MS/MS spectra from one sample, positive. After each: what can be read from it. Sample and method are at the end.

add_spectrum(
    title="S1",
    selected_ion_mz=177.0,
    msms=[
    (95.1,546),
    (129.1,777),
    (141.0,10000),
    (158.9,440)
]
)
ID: Ion formula probably C6H9O6+. The call may need more than this one scan. It comes off at 7.3 min. CE 35.

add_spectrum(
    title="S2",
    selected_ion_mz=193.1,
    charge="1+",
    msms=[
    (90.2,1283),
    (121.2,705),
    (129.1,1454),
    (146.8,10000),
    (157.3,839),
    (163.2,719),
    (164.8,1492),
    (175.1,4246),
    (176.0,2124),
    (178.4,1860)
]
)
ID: Ion formula probably C7H13O6+. The call may need more than this one scan. It comes off at 7.2 min. CE 35.

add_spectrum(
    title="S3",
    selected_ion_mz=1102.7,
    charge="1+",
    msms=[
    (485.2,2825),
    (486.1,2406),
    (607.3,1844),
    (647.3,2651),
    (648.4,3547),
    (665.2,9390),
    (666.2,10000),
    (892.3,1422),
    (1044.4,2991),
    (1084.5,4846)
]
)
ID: [M+H]+ of C60H92N8O11; a weak lead is Aureobasidin A, CCC(C)C1NC(=O)C2CCCN2C(=O)C(Cc2ccccc2)N(C)C(=O)C(Cc2ccccc2)NC(=O)C(C(C)C)N(C)C(=O)C(C(C)CC)OC(=O)C(C(C)(C)O)N(C)C(=O)C(CC(C)C)NC(=O)C(C(C)C)N(C)C1=O or something close to it. The selected precursor is its M+1 isotope peak. It comes off at 5.8 min. CE 35.

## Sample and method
Study organism: Spinacia oleracea
MS platform: LTQ-FT (Thermo Fisher Scientific)
Sample metadata: organism: Spinacia oleracea; cultivar: Nihon; treatment: no film; tissue: leaf
